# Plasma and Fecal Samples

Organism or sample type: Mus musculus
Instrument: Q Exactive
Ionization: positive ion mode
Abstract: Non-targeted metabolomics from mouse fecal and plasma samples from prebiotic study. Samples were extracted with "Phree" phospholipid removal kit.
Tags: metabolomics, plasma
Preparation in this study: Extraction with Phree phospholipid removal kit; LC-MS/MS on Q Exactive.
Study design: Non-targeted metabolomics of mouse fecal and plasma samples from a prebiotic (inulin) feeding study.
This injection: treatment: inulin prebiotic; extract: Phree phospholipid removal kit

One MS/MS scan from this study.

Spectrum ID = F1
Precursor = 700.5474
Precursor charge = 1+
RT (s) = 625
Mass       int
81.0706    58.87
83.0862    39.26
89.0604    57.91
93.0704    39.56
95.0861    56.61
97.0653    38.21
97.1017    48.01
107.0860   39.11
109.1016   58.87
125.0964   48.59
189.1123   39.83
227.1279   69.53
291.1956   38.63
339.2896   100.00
By mass alone: 125.0964 C8H13O+, 109.1016 C8H13+, 107.0860 C8H11+, 97.1017 C7H13+, 97.0653 C6H9O+, 95.0861 C7H11+, 93.0704 C7H9+, 89.0604 C4H9O2+, 83.0862 C6H11+, 81.0706 C6H9+. Often a marker: 89.0604 (polyethylene glycol unit); isomers are possible. Tentative formulas, best first: C38H74N3O8+ (96% of fragment height).
